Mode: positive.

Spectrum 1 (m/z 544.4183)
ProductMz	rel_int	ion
207.102	1000	C12H15O3+
99.044	531	C5H7O2+
165.091	452	C10H13O2+
95.086	404	C7H11+
225.113	349	C12H17O4+
57.070	327	C4H9+
81.070	324	C6H9+
71.086	318	C5H11+
509.382	310	C30H53O6+ (H2O + NH3 lost)
183.102	306	C10H15O3+
179.107	253	C11H15O2+
267.268	245	C18H35O+
97.101	244	C7H13+
85.101	219	C6H13+
109.101	211	C8H13+
83.086	180	C6H11+
123.081	180
97.065	147	C6H9O+
Call: Likely formula C30H54O7 ([M+NH4]+, ion C30H58NO7+). (p = 0.85). Elutes at 6.0 min.

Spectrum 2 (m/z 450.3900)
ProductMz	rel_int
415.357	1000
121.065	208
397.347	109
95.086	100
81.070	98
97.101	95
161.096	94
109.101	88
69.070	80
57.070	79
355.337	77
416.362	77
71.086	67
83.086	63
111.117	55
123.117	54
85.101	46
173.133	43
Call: Low-mass fragments fit 123.117 C9H15+, 111.117 C8H15+, 109.101 C8H13+, 97.101 C7H13+, 95.086 C7H11+, 83.086 C6H11+, 81.070 C6H9+, 71.086 C5H11+, 69.070 C5H9+, 57.070 C4H9+. Elutes at 6.0 min.

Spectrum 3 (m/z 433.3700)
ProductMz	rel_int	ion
415.356	1000	C28H47O2+ (H2O lost)
121.065	343	C8H9O+
185.045	253
95.085	227	C7H11+
97.101	210	C7H13+
57.070	181	C4H9+
81.070	178	C6H9+
119.086	172	C9H11+
397.346	171	C28H45O+ (2 H2O lost)
71.086	163	C5H11+
355.336	150	C26H43+ (C2H6O3 lost)
135.117	147	C10H15+
161.096	143	C11H13O+
433.375	141
69.070	140	C5H9+
149.132	130	C11H17+
161.133	125	C12H17+
109.101	117	C8H13+
Call: Best ion formula, uncertain: C28H49O3+. Another ion of the same compound would help confirm this. (p = 0.65). Elutes at 6.0 min.

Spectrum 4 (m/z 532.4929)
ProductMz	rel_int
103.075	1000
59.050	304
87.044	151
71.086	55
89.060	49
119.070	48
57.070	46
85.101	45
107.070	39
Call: Candidate ion formulas, none certain: C31H66NO5+ (score 0.89, explains 94%). The first would be C31H62O5 as [M+NH4]+. Assuming C31H66NO5+: assigned ions: 119.070 C5H11O3+, 103.075 C5H11O2+, 87.044 C4H7O2+, 85.101 C6H13+, 71.086 C5H11+, 59.050 C3H7O+, 57.070 C4H9+. Elutes at 6.0 min.

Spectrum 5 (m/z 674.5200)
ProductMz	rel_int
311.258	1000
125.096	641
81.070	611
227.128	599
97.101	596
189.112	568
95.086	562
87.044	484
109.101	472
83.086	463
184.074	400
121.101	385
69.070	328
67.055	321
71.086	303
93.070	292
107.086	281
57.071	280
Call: Candidate ion formulas, none certain: C37H72NO9+ (score 0.65, explains 100%). Assuming C37H72NO9+: fragments: 311.258 C19H35O3+, 227.128 C12H19O4+, 189.112 C9H17O4+, 109.101 C8H13+, 107.086 C8H11+, 97.101 C7H13+, 95.086 C7H11+, 93.070 C7H9+, 87.044 C4H7O2+, 83.086 C6H11+, 81.070 C6H9+, 71.086 C5H11+, 69.070 C5H9+, 67.055 C5H7+, 57.071 C4H9+. Elutes at 6.0 min.

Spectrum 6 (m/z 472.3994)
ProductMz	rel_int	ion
95.049	1000	C6H7O+
153.091	612	C9H13O2+
111.080	577	C7H11O+
135.080	159
113.060	125	C6H9O2+
93.070	86	C7H9+
95.086	41	C7H11+
83.049	38
Call: Likely formula C27H50O5 ([M+NH4]+, ion C27H54NO5+). A better scan would help confirm this. (p = 0.72). Elutes at 6.1 min.

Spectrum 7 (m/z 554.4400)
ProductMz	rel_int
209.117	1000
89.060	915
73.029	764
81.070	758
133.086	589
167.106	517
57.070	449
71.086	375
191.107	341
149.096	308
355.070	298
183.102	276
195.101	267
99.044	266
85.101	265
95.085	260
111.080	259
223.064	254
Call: Low-mass fragments fit 95.085 C7H11+, 89.060 C4H9O2+, 85.101 C6H13+, 81.070 C6H9+, 73.029 C3H5O2+, 71.086 C5H11+, 57.070 C4H9+. Often a marker: 89.060 (polyethylene glycol unit); isomers are possible. Elutes at 6.1 min.

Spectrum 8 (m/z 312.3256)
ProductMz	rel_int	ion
312.325	1000	C20H42NO+ (precursor)
74.097	101	C4H12N+
73.029	17
57.070	16	C4H9+
71.086	14	C5H11+
239.148	11
60.081	8	C3H10N+
85.101	7	C6H13+
133.086	7
95.086	7	C7H11+
130.122	6	C7H16NO+
Call: Tentatively N,N-diethylhexadecanamide, CCCCCCCCCCCCCCCC(=O)N(CC)CC or a related isomer (C20H41NO, [M+H]+). Likely class: Fatty Acyls. (p = 0.68). Elutes at 6.1 min.
Structure candidates for C20H41NO [M+H]+, most likely first: N,N-diethylhexadecanamide, CCCCCCCCCCCCCCCC(=O)N(CC)CC (68%) | none of these (32%)

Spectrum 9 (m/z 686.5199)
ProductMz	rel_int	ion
227.128	1000	C12H19O4+
413.254	617	C22H37O7+
123.117	419	C9H15+
87.044	400	C4H7O2+
125.096	366
481.390	338	C29H53O5+
81.070	335	C6H9+
97.101	315	C7H13+
187.133	310	C10H19O3+
189.112	295	C9H17O4+
59.050	265	C3H7O+
483.368	260	C28H51O6+
95.086	237	C7H11+
57.070	230	C4H9+
83.086	215	C6H11+
109.101	196	C8H13+
133.101	187
71.086	157	C5H11+
Call: Best ion formula, uncertain: C38H72NO9+. Elutes at 6.1 min.

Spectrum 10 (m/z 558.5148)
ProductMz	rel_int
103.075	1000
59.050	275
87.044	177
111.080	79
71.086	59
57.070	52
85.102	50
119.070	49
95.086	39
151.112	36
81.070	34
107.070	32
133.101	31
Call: Low-mass fragments fit 87.044 C4H7O2+, 85.102 C6H13+, 71.086 C5H11+, 59.050 C3H7O+, 57.070 C4H9+. Elutes at 6.1 min.

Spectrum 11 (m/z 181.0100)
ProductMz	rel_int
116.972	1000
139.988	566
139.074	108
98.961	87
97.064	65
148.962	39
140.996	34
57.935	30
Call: Likely inorganic or metal-containing ion. A better scan would help confirm this. (p = 0.78). Elutes at 6.1 min.

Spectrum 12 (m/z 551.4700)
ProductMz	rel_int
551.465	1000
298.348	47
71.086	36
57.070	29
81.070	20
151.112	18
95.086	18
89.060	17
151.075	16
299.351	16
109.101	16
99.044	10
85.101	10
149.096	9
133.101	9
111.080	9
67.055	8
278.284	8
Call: Best ion formula, uncertain: C30H64NO7+. The selected precursor is its M+1 isotope peak. (p = 0.55). Elutes at 6.1 min.

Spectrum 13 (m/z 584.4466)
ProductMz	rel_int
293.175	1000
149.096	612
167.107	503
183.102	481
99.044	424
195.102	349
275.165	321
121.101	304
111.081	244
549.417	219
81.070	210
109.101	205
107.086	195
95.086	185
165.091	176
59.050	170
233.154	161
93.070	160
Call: Low-mass fragments fit 111.081 C7H11O+, 109.101 C8H13+, 107.086 C8H11+, 95.086 C7H11+, 93.070 C7H9+, 81.070 C6H9+, 59.050 C3H7O+. Elutes at 6.1 min.

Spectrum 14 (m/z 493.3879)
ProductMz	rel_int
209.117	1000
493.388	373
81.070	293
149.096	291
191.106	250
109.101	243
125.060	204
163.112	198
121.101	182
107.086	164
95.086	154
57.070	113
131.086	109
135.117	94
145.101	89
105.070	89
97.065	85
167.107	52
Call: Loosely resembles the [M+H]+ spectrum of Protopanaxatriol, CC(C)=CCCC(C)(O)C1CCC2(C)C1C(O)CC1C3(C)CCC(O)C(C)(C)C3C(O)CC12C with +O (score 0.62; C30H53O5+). Candidate ion formulas, none certain: C30H53O5+ (score 0.88, explains 100%). Assuming C30H53O5+: peaks explained: 209.117 C12H17O3+, 191.106 C12H15O2+, 167.107 C10H15O2+, 163.112 C11H15O+, 145.101 C11H13+, 135.117 C10H15+, 131.086 C10H11+, 125.060 C7H9O2+, 109.101 C8H13+, 107.086 C8H11+, 105.070 C8H9+, 97.065 C6H9O+, 95.086 C7H11+, 81.070 C6H9+, 57.070 C4H9+. Elutes at 6.1 min.

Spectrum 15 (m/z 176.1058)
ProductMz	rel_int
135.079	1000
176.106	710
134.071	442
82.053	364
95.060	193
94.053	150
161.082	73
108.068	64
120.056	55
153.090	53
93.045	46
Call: Best ion formula, uncertain: C11H14NO+. The call may need more than this one scan. Elutes at 6.1 min.

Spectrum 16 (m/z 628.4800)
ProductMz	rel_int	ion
57.034	1000	C3H5O+
59.050	795	C3H7O+
99.044	790	C5H7O2+
81.070	685	C6H9+
95.086	599	C7H11+
167.107	599	C10H15O2+
183.101	589	C10H15O3+
291.159	573	C17H23O4+
309.169	556	C17H25O5+
355.072	540
165.091	498	C10H13O2+
109.101	497	C8H13+
149.096	397
109.065	392	C7H9O+
107.086	381	C8H11+
137.096	366	C9H13O+
111.081	346	C7H11O+
93.070	345	C7H9+
Call: Best ion formula, uncertain: C35H66NO8+. (p = 0.59). Elutes at 6.1 min.

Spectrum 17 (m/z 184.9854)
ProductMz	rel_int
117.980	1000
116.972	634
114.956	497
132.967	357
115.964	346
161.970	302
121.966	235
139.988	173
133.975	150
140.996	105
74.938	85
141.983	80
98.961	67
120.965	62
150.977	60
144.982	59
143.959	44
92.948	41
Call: Likely inorganic or metal-containing ion. (p = 0.80). Elutes at 6.2 min.

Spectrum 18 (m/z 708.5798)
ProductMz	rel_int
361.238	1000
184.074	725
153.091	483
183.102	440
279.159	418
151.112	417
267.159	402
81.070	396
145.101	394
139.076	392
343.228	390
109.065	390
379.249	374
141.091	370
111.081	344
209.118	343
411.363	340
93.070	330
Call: Low-mass fragments fit 151.112 C10H15O+, 145.101 C11H13+, 109.065 C7H9O+, 93.070 C7H9+, 81.070 C6H9+. Elutes at 6.2 min.

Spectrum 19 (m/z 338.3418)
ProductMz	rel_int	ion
338.343	1000	C22H44NO+ (precursor)
69.070	631	C5H9+
83.086	613	C6H11+
97.101	575	C7H13+
95.086	467	C7H11+
81.070	392	C6H9+
57.070	381	C4H9+
321.314	364	C22H41O+ (NH3 lost)
109.101	336	C8H13+
71.086	301	C5H11+
111.117	288	C8H15+
135.117	288	C10H15+
121.101	282
303.305	258	C22H39+ (H2O + NH3 lost)
114.092	244	C6H12NO+
85.101	210	C6H13+
149.133	194	C11H17+
97.065	180	C6H9O+
Call: Likely formula C22H43NO ([M+H]+, ion C22H44NO+). Likely class: Fatty Acyls. (p = 0.93). Elutes at 6.2 min.

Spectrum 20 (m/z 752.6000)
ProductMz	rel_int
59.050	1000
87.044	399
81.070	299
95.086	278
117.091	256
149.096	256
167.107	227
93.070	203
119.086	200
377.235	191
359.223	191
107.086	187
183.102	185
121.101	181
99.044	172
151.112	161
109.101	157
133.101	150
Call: Candidate ion formulas, none certain: C44H82NO8+ (score 0.18, explains 100%); C51H78NO3+ (score 0.13, explains 100%). Low-mass fragments fit 151.112 C10H15O+, 119.086 C9H11+, 117.091 C6H13O2+, 109.101 C8H13+, 107.086 C8H11+, 95.086 C7H11+, 93.070 C7H9+, 87.044 C4H7O2+, 81.070 C6H9+, 59.050 C3H7O+. Elutes at 6.2 min.

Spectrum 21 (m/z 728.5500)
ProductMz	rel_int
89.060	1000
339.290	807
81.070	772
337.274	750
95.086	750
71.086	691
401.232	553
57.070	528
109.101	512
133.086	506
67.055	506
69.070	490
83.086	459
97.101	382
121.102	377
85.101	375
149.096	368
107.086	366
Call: Candidate ion formulas, none certain: C37H78NO12+ (score 0.11, explains 95%). Low-mass fragments fit 109.101 C8H13+, 107.086 C8H11+, 97.101 C7H13+, 95.086 C7H11+, 89.060 C4H9O2+, 85.101 C6H13+, 83.086 C6H11+, 81.070 C6H9+, 71.086 C5H11+, 69.070 C5H9+, 67.055 C5H7+, 57.070 C4H9+. Often a marker: 89.060 (polyethylene glycol unit); isomers are possible. Elutes at 6.2 min.

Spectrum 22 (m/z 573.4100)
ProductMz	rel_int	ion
317.173	1000	C17H26NaO4+
309.279	775	C20H37O2+
310.282	264
573.413	236	C33H58NaO6+ (precursor)
81.070	73	C6H9+
95.086	69	C7H11+
71.086	55	C5H11+
83.086	51	C6H11+
57.070	51	C4H9+
69.070	48	C5H9+
109.101	44	C8H13+
97.101	42	C7H13+
318.178	42
207.102	37
99.044	36
55.055	32
Call: Likely formula C33H58O6 ([M+Na]+, ion C33H58NaO6+). A better scan would help confirm this. (p = 0.84). Elutes at 6.2 min.

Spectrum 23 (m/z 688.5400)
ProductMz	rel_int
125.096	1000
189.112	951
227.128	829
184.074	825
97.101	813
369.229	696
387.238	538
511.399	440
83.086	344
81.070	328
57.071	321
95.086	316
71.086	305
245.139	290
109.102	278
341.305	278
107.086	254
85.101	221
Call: Low-mass fragments fit 109.102 C8H13+, 107.086 C8H11+, 97.101 C7H13+, 95.086 C7H11+, 85.101 C6H13+, 83.086 C6H11+, 81.070 C6H9+, 71.086 C5H11+, 57.071 C4H9+. Elutes at 6.2 min.

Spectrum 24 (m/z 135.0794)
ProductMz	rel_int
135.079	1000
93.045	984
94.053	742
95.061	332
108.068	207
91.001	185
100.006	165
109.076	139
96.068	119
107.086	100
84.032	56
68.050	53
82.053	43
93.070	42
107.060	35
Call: Losses from the precursor: HCN to 108.068, CO to 107.086. Low-mass fragments fit 107.086 C8H11+, 95.061 C5H7N2+, 93.045 C5H5N2+, 68.050 C4H6N+. Elutes at 6.2 min.

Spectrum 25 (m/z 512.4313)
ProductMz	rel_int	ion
99.044	1000	C5H7O2+
211.133	712	C12H19O3+
193.122	681	C12H17O2+
175.112	538	C12H15O+
133.101	435
101.060	383	C5H9O2+
113.060	341	C6H9O2+
85.065	310	C5H9O+
147.117	178	C11H15+
129.055	157	C6H9O3+
157.101	136	C12H13+
151.112	133	C10H15O+
55.055	122	C4H7+
105.070	118	C8H9+
165.128	103	C11H17O+
83.086	79	C6H11+
83.049	76	C5H7O+
81.070	66	C6H9+
Call: Likely formula C30H54O5 ([M+NH4]+, ion C30H58NO5+). (p = 0.78). Elutes at 6.3 min.

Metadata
Organism or sample type: Homo sapiens
MS platform: Q Exactive
Study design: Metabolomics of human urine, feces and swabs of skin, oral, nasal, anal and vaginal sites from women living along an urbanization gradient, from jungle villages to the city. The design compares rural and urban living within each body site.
Method: C18 positive ESI, Q Exactive
Extract: ethanol-water (9:1)
Clinical group: healthy
Material: arm skin
Data set: Amerindians UrbanizationGradient
Keywords: feces, urine, skin, urban
